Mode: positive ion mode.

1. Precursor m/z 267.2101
57.0706 8 C4H9+
58.0645 7
69.0704 9 C5H9+
79.0545 11 C6H7+
91.0535 11 C7H7+
129.0712 8
141.0696 12 C11H9+
142.0787 13
152.0643 11
153.0696 12 C12H9+
154.0774 51 C12H10+•
155.0834 6
166.0770 12
167.0857 17 C13H11+
168.0894 4
169.1006 100 C13H13+
170.1049 32
171.0794 8
175.0745 4
179.0823 10
181.1013 64 C14H13+
182.1055 18
183.1139 5
195.1162 28 C15H15+
196.1245 79 C15H16+•
209.1331 14 C16H17+
211.1481 56 C16H19+
212.1508 7
Call: Best ion formula, uncertain: C20H27+. This scan alone may not settle the call. Estimated probability 0.77. Observed at 639 s.

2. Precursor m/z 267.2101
53.0387 5 C4H5+
55.0171 9
58.0662 17
69.0696 17 C5H9+
73.9444 3
88.9802 10
91.0539 9 C7H7+
128.0613 20 C10H8+•
130.0746 11
141.0695 19 C11H9+
146.0738 11
153.0689 17 C12H9+
154.0772 46 C12H10+•
155.0848 13 C12H11+
168.0912 8
169.1005 100 C13H13+
170.1077 20
181.1009 54 C14H13+
181.7881 3
182.1093 6
194.1092 13
195.1147 4
196.1234 59
196.9149 12
202.9389 2
204.9037 6
211.1486 96 C16H19+
212.1545 6
Call: The ion is C20H27+. This scan alone may not settle the call. Estimated probability 0.98. Observed at 641 s.

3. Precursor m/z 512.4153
57.0708 100 C4H9+
70.0746 25
71.0853 7 C5H11+
89.0590 17 C4H9O2+
134.9603 19
232.0991 17
Call: Best ion formula, uncertain: C26H58NO8+. Estimated probability 0.69. Observed at 640 s.
Structure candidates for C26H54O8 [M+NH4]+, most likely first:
  Dodecylheptaglycol, CCCCCCCCCCCCOCCOCCOCCOCCOCCOCCOCCO 31%
  other 69%

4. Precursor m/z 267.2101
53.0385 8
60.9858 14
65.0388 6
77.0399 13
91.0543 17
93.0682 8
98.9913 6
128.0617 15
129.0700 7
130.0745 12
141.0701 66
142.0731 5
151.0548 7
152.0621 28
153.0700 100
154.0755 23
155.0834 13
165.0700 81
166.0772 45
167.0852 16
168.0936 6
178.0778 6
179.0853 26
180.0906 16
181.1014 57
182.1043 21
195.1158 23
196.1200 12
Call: Best ion formula, uncertain: C20H27+. Observed at 639 s.

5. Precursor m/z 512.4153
57.0705 56 C4H9+
58.0737 10
71.0866 24
72.0883 8
73.0652 11 C4H9O+
83.0864 10 C6H11+
85.1019 16 C6H13+
86.1032 8
89.0599 100 C4H9O2+
90.0624 18
113.1323 9 C8H17+
117.0903 12 C6H13O2+
133.0867 86 C6H13O3+
134.0884 7
169.1944 9 C12H25+
177.1118 23 C8H17O4+
198.9508 7
213.2201 11 C14H29O+
221.1390 8 C10H21O5+
257.2491 10
283.1746 19 C12H27O7+
327.2047 21
329.2042 9
401.0683 7
450.7530 7
495.3879 45 C26H55O8+
496.3931 15
512.4092 12 C26H58NO8+ precursor
Call: Tentatively Dodecylheptaglycol, CCCCCCCCCCCCOCCOCCOCCOCCOCCOCCOCCO or a related isomer (C26H54O8, [M+NH4]+). Likely class: Organooxygen compounds. Estimated probability 0.51. Observed at 636 s.
Structure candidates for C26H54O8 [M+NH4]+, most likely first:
  Dodecylheptaglycol, CCCCCCCCCCCCOCCOCCOCCOCCOCCOCCOCCO 51%
  other 49%

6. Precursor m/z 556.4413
57.0704 44 C4H9+
71.0862 21 C5H11+
73.0641 4 C4H9O+
83.0852 6 C6H11+
85.1008 43 C6H13+
86.1026 4
87.0437 4
89.0600 100 C4H9O2+
97.1018 5 C7H13+
98.0261 3
115.0764 5
117.0905 1
123.9842 6
133.0857 7 C6H13O3+
164.1012 2
243.1390 2
259.0811 5
267.0294 3
278.9750 2
294.9133 1
314.9990 2
318.2174 2
364.0237 1
Call: [M+NH4]+ of C28H58O9; probably Octaethylene glycol monododecyl ether, CCCCCCCCCCCCOCCOCCOCCOCCOCCOCCOCCOCCO or a near isomer. Likely class: Organooxygen compounds. Estimated probability 0.73. Observed at 640 s.
Structure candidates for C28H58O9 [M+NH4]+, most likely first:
  Octaethylene glycol monododecyl ether, CCCCCCCCCCCCOCCOCCOCCOCCOCCOCCOCCOCCO 73%
  other 27%

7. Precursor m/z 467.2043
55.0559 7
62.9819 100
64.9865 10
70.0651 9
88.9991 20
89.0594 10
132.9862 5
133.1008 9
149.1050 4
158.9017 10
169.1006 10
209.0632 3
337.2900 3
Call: Low-mass fragments fit 169.1006 C13H13+, 133.1008 C10H13+, 89.0594 C4H9O2+, 70.0651 C4H8N+. Observed at 639 s.

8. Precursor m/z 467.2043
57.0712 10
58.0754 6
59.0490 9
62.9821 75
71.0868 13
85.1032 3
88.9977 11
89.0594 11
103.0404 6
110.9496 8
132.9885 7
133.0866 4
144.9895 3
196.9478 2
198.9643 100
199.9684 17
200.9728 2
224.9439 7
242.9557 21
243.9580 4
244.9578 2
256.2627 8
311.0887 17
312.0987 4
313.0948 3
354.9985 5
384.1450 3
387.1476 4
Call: Low-mass fragments fit 89.0594 C4H9O2+, 59.0490 C3H7O+. Observed at 638 s.

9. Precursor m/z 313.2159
57.0340 3
69.0701 12 C5H9+
118.0714 5
129.0702 5 C10H9+
131.0856 10 C10H11+
141.0698 3
143.0834 4
147.0810 3
154.0764 3
157.1052 3
159.1130 4
168.0898 7
169.1012 83 C13H13+
170.1047 19
171.0787 3
172.0846 3
181.1007 3
183.1174 7 C14H15+
187.1130 5
188.1159 3
195.1180 8
196.1248 10
197.1327 5 C15H17+
209.1337 4
211.1486 100 C16H19+
212.1514 20
213.1550 3
213.1682 3
Call: Ion C21H29O2+, likely [M+H]+ of C21H28O2; structure open. Estimated probability 0.84. Observed at 638 s.

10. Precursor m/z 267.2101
81.0682 12
100.0767 14
102.0899 7
105.0710 7
110.1052 3
123.0773 8
125.9379 4
128.0645 2
160.0866 5
168.0894 3
169.1006 85 C13H13+
170.1042 7
173.1059 12
175.0869 10
183.1177 5
185.1311 9
186.1317 7
187.0973 2
200.1163 5
207.1163 13
211.1485 100 C16H19+
212.1508 32
212.2355 2
213.1487 10
223.1661 5
224.1569 8
225.1642 15 C17H21+
226.1681 3
Call: Best ion formula, uncertain: C20H27+. Estimated probability 0.54. Observed at 641 s.

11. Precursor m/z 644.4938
55.0546 7 C4H7+
57.0706 95 C4H9+
58.0653 4
58.0746 2
69.0705 13 C5H9+
71.0864 83 C5H11+
72.0890 3
73.0658 39
81.0692 3
82.9444 6
83.0858 10 C6H11+
85.0645 3
85.1011 16 C6H13+
87.0449 6 C4H7O2+
89.0598 100 C4H9O2+
91.0637 5
118.1235 3
128.1079 4
133.0874 13
144.9398 2
165.1074 1
183.1491 5
214.8496 4
240.7446 1
567.2939 1
611.3213 2
Call: Tentatively CCCCCCCCCCCCOCCOCCOCCOCCOCCOCCOCCOCCOCCOCCO or a related isomer (C32H66O11, [M+NH4]+). This scan alone may not settle the call. Estimated probability 0.62. Observed at 643 s.
Structure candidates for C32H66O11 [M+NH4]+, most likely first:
  CCCCCCCCCCCCOCCOCCOCCOCCOCCOCCOCCOCCOCCOCCO 62%
  CCCCCCOCCOCCOCCOCCOCCOCCOCCOCCOCCOCCOCCCCCC 5%
  other 33%

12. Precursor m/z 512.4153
59.0493 14 C3H7O+
68.9953 3
72.0894 14
87.0555 3
89.0602 68 C4H9O2+
90.0616 3
97.1010 7 C7H13+
99.1028 5
117.0911 11 C6H13O2+
133.0858 100 C6H13O3+
177.1109 27 C8H17O4+
183.0978 14
188.1031 14
239.1460 8
244.9577 7
257.2487 20
283.1740 5 C12H27O7+
284.1810 5
288.9467 42
301.2730 9
316.3416 6
327.2009 41 C14H31O8+
328.2006 5
330.2136 4
401.0755 9
454.8306 8
495.3882 10 C26H55O8+
512.4080 5
Call: Ion C26H58NO8+, likely [M+NH4]+ of C26H54O8; structure open. Estimated probability 0.81. Observed at 640 s.
Structure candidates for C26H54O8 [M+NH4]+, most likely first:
  Dodecylheptaglycol, CCCCCCCCCCCCOCCOCCOCCOCCOCCOCCOCCO 38%
  other 62%

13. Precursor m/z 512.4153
57.0705 59 C4H9+
58.0753 17
69.0701 15 C5H9+
71.0861 100 C5H11+
85.0997 24
86.0983 18
89.0596 96 C4H9O2+
90.0651 8
107.0491 8 C7H7O+
119.0842 14
131.0686 13
133.0851 11 C6H13O3+
178.9832 9
191.1409 13
198.9530 2
331.1472 7
347.2451 13
375.1871 3
Call: Tentatively Dodecylheptaglycol, CCCCCCCCCCCCOCCOCCOCCOCCOCCOCCOCCO or a related isomer (C26H54O8, [M+NH4]+). This scan alone may not settle the call. Estimated probability 0.58. Observed at 640 s.
Structure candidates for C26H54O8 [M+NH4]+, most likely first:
  Dodecylheptaglycol, CCCCCCCCCCCCOCCOCCOCCOCCOCCOCCOCCO 58%
  other 42%

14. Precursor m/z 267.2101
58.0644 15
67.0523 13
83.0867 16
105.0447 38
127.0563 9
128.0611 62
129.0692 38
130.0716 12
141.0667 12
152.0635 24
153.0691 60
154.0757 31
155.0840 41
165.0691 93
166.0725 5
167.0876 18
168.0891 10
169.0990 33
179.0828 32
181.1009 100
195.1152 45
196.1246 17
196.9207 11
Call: The ion is C20H27+. Observed at 641 s.

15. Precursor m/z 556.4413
55.0544 7 C4H7+
57.0709 65
69.0691 4 C5H9+
71.0511 4
71.0866 42
72.0896 4
73.0660 18
85.1014 28 C6H13+
87.0439 5 C4H7O2+
88.0488 6
89.0598 100 C4H9O2+
90.0651 7
91.0643 2
99.0098 8
99.1180 4
100.9687 6
109.1015 4 C8H13+
111.1152 4
131.0721 3
133.0866 13 C6H13O3+
177.1144 3
179.1175 3
185.0546 2
211.9420 3
239.1514 2
299.0565 2
337.0337 3
Call: Tentatively Octaethylene glycol monododecyl ether, CCCCCCCCCCCCOCCOCCOCCOCCOCCOCCOCCOCCO or a related isomer (C28H58O9, [M+NH4]+). This scan alone may not settle the call. Estimated probability 0.67. Observed at 638 s.
Structure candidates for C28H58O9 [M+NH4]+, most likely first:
  Octaethylene glycol monododecyl ether, CCCCCCCCCCCCOCCOCCOCCOCCOCCOCCOCCOCCO 67%
  CCCCCCCCCCOCCOCCOCCOCCOCCOCCOCCOCCOCC 3%
  other 30%

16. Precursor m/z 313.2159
55.0555 17
59.0487 22 C3H7O+
69.0703 15 C5H9+
79.0549 8 C6H7+
81.0680 10
91.0542 24 C7H7+
115.0533 29 C9H7+
115.0735 10
116.0558 9
128.0618 22 C10H8+•
129.0700 33 C10H9+
141.0700 46 C11H9+
142.0761 33
153.0700 39 C12H9+
154.0771 36 C12H10+•
156.0912 10
166.0756 14
167.0843 17 C13H11+
168.0935 24 C13H12+•
169.1013 60 C13H13+
170.1082 14 C13H14+•
179.0823 12
180.0918 11
181.1009 100 C14H13+
193.1027 8
195.1172 29 C15H15+
196.1262 25
197.1263 14
Call: Ion C21H29O2+, likely [M+H]+ of C21H28O2; structure open. Estimated probability 0.71. Observed at 639 s.

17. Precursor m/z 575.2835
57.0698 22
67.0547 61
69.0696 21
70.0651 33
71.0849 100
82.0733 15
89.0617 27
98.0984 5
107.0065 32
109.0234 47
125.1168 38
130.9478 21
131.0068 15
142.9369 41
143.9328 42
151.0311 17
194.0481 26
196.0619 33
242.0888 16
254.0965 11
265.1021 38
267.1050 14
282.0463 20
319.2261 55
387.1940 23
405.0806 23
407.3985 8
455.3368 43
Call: Low-mass fragments fit 70.0651 C4H8N+, 69.0696 C5H9+, 57.0698 C4H9+. Possible markers: 70.0651 (proline immonium). Observed at 636 s.

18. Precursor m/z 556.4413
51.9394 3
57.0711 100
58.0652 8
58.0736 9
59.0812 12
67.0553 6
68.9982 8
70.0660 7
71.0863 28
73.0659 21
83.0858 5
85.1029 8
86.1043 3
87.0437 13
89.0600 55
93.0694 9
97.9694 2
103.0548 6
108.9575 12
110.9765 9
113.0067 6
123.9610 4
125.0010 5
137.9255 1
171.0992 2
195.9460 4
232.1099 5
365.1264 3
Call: The ion is C28H62NO9+. This scan alone may not settle the call. Observed at 638 s.

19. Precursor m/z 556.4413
55.0541 13 C4H7+
57.0704 100 C4H9+
58.0753 17
70.0640 4
71.0859 22 C5H11+
85.1017 23 C6H13+
87.0434 9 C4H7O2+
89.0595 56 C4H9O2+
90.0623 19
196.9795 7
203.9196 5
207.9348 4
215.0901 2
221.0237 8
223.0985 3
318.1679 7
349.1547 6
372.2453 5
Call: [M+NH4]+ of C28H58O9; probably Octaethylene glycol monododecyl ether, CCCCCCCCCCCCOCCOCCOCCOCCOCCOCCOCCOCCO or a near isomer. Estimated probability 0.70. Observed at 641 s.
Structure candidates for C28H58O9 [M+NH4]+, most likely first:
  Octaethylene glycol monododecyl ether, CCCCCCCCCCCCOCCOCCOCCOCCOCCOCCOCCOCCO 70%
  other 30%

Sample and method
Source: Tolypocladium inflatum
Instrument: 6545 Q-TOF LC/MS
Preparation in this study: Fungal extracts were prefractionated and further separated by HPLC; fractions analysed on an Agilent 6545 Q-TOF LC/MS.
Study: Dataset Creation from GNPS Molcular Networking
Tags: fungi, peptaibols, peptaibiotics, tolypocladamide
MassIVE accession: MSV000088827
